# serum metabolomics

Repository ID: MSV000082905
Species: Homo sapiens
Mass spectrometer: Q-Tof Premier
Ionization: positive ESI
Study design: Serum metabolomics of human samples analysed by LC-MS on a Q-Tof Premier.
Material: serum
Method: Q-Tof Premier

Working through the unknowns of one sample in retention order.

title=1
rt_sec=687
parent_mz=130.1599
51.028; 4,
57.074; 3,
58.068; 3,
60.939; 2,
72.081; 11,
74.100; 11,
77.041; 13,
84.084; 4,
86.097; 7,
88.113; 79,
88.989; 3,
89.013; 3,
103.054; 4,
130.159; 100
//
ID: Tentative composition C8H20N+.
Peaks:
- 130.159: C8H20N+ precursor
- 88.113: C5H14N+ loss of C3H6
- 86.097: C5H12N+ loss of C3H8
- 72.081: C4H10N+ loss of C4H10

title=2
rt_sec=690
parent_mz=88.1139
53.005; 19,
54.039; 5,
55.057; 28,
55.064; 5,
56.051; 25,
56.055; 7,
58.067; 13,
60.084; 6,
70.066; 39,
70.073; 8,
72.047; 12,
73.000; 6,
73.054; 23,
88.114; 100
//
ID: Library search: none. No formula scored well. By mass alone: 58.067 C3H8N+.

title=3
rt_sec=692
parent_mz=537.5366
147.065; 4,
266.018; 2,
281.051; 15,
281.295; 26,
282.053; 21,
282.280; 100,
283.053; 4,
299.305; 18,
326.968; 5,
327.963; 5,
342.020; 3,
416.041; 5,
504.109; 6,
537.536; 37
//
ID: Tentatively N-[2-(hexadecanoylamino)ethyl]hexadecanamide, CCCCCCCCCCCCCCCC(=O)NCCNC(=O)CCCCCCCCCCCCCCC or a related isomer (C34H68N2O2, [M+H]+).
Possible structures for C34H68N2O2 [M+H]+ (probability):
- N-[2-(hexadecanoylamino)ethyl]hexadecanamide, CCCCCCCCCCCCCCCC(=O)NCCNC(=O)CCCCCCCCCCCCCCC 69%
- 2-hexyl-N-[2-(2-hexyldecanoylamino)ethyl]decanamide, CCCCCCCCC(CCCCCC)C(=O)NCCNC(=O)C(CCCCCC)CCCCCCCC 4%
- not listed 27%
Peaks:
- 537.536: C34H69N2O2+ precursor
- 299.305: C18H39N2O+
- 282.280: C18H36NO+
- 281.295: C18H37N2+

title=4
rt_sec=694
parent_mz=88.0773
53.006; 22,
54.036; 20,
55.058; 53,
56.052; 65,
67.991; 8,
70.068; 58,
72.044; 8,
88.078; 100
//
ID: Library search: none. No formula scored well. Mass differences fit H2O to 70.068, CH4O to 56.052. By mass alone: 72.044 C3H6NO+.

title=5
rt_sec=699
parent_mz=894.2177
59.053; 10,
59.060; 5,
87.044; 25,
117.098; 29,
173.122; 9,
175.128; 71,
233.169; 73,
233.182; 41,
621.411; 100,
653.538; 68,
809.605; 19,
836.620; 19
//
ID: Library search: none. No formula scored well. By mass alone: 87.044 C4H7O2+, 59.060 C2H7N2+.

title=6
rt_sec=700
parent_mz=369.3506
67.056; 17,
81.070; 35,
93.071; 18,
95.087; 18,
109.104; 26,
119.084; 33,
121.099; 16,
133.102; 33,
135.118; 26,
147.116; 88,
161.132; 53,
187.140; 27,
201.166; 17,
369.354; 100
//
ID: The ion is C27H45+.
Possible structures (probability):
- 5-beta-cholestan-3-beta,6-beta-diol, CC(C)CCCC(C)C1CCC2C3CC(O)C4CC(O)CCC4(C)C3CCC12C as [M+H-2H2O]+ 10%
- CC(C)CCCC(C)C1CCC2C3C=CC4=CCCCC4(C)C3CCC12C as [M+H]+ 4%
- CCCCCCC(C)C1CCC2C3CC=C4CC(O)CCC4(C)C3CCC12C as [M+H-H2O]+ 4%
- Cholesterol, CC(C)CCCC(C)C1CCC2C3CC=C4CC(O)CCC4(C)C3CCC12C as [M+H-H2O]+ 3%
- not listed 79%
Peaks:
- 369.354: C27H45+ precursor
- 201.166: C15H21+
- 161.132: C12H17+
- 135.118: C10H15+
- 133.102: C10H13+
- 95.087: C7H11+
- 93.071: C7H9+
- 81.070: C6H9+
- 67.056: C5H7+

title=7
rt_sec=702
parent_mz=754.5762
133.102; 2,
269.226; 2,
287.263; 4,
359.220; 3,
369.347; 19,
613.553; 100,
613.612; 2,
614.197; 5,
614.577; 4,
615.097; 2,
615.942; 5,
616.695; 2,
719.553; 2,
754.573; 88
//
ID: Tentative composition C43H81NO7P+.

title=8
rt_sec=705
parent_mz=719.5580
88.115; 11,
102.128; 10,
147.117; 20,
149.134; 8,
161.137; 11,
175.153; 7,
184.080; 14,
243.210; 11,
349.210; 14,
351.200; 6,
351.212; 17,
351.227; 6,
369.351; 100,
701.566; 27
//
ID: Tentative composition C47H75O5+.
Possible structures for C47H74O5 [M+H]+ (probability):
- COC(=O)c1ccc(C(=O)OC)c(CCCCCCCCCCOC2CCC3(C)C(=CCC4C3CCC3(C)C(C(C)CCCC(C)C)CCC43)C2)c1 23%
- not listed 77%
Peaks:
- 369.351: C27H45+
- 351.212: C27H27+
- 351.200: C23H27O3+
- 243.210: C18H27+
- 149.134: C11H17+
- 147.117: C11H15+

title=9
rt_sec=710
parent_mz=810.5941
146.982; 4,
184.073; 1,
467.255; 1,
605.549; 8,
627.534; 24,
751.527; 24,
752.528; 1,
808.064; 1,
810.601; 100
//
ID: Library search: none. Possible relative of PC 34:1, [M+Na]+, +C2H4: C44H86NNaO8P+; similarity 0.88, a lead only. No formula scored well. Mass differences fit C3H9N to 751.527.

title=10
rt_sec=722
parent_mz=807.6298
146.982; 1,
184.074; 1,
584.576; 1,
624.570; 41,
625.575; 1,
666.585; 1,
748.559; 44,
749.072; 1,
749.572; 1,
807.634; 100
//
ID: A weak lead: SM 40:2;O2, C45H89N2O6P, [M+Na]+.
Peaks:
- 807.634: C45H89N2NaO6P+ precursor
- 748.559: C42H80NNaO6P+ loss of C3H9N

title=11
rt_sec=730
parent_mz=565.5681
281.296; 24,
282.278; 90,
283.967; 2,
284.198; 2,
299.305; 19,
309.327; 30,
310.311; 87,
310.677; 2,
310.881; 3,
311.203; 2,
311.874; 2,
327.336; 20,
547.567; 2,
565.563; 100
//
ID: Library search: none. Ranked ion formulas (unconfirmed): C36H73N2O2+, score 0.29.

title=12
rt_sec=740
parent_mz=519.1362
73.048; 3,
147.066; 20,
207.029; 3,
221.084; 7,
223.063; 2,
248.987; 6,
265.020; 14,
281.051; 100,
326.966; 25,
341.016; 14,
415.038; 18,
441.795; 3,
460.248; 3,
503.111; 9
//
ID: Reads as siloxane background ion.

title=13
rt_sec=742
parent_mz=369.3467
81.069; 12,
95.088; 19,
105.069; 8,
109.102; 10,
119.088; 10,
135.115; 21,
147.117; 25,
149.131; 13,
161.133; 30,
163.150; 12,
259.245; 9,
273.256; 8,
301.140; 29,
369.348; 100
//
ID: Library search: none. No formula scored well. By mass alone: 163.150 C12H19+, 109.102 C8H13+.

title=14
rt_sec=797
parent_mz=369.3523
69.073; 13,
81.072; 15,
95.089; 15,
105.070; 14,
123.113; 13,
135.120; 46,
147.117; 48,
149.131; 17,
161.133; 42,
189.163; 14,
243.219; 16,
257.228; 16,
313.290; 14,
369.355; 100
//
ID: The ion is C27H45+.

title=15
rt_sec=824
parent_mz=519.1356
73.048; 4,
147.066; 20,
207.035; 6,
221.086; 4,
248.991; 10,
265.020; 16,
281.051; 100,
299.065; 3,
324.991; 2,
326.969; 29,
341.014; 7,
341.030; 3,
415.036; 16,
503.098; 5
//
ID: Reads as siloxane background ion.

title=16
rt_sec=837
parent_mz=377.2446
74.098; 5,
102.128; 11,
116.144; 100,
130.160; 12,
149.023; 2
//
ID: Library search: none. Ranked ion formulas (unconfirmed): C21H33N2O4+, score 0.23. By mass alone: 130.160 C8H20N+, 116.144 C7H18N+, 102.128 C6H16N+, 74.098 C4H12N+.

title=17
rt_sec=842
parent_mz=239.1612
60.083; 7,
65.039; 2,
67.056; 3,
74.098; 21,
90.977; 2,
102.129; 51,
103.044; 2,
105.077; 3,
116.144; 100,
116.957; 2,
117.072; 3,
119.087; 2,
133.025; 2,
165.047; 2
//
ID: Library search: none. No formula scored well. By mass alone: 102.129 C6H16N+, 74.098 C4H12N+.

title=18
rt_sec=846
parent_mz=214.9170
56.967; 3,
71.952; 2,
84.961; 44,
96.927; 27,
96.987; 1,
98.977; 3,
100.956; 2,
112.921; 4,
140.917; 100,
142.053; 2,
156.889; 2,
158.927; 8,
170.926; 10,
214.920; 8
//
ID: Reads as inorganic or metal-containing ion.

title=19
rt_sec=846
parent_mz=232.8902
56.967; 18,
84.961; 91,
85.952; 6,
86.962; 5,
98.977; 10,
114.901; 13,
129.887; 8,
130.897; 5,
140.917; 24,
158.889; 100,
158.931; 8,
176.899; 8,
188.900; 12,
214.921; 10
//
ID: Reads as inorganic or metal-containing ion.

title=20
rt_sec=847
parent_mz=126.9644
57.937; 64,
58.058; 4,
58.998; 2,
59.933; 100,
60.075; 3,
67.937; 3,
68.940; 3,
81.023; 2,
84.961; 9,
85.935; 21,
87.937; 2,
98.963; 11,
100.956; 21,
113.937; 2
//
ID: Reads as inorganic or metal-containing ion.

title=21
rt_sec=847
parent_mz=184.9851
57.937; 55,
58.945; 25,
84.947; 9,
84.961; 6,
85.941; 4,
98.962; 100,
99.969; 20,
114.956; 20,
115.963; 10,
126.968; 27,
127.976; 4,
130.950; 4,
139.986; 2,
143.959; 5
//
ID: Reads as inorganic or metal-containing ion.

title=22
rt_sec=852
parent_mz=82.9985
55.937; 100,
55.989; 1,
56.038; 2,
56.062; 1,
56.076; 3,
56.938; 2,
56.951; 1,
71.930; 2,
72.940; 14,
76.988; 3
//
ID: Reads as inorganic or metal-containing ion.

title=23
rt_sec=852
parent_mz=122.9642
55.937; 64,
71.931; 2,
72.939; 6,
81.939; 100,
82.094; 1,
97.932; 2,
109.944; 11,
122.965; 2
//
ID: Reads as inorganic or metal-containing ion.

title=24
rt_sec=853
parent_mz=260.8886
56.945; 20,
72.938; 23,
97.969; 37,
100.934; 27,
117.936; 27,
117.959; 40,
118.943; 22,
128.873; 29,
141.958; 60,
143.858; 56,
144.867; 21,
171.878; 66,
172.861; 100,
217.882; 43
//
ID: Reads as inorganic or metal-containing ion.

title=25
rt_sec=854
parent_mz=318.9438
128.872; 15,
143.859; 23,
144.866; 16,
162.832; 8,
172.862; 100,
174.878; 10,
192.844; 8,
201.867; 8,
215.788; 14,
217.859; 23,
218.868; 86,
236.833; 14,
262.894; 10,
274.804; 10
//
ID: Reads as inorganic or metal-containing ion.

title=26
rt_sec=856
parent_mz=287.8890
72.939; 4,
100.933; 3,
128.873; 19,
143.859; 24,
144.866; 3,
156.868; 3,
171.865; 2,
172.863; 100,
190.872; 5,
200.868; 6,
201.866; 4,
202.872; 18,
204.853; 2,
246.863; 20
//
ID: Reads as inorganic or metal-containing ion.

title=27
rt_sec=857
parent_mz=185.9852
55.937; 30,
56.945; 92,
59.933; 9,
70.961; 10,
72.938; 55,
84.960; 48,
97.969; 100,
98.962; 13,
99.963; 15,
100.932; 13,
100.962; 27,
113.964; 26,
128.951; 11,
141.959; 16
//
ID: Reads as inorganic or metal-containing ion.

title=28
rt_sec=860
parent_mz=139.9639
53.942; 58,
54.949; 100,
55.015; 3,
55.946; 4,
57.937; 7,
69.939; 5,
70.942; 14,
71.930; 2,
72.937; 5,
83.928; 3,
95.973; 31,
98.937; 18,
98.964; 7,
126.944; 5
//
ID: Reads as inorganic or metal-containing ion.

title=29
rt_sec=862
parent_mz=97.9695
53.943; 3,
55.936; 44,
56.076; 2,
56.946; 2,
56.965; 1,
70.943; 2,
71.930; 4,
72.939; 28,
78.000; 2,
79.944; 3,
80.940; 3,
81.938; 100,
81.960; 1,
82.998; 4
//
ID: Reads as inorganic or metal-containing ion.
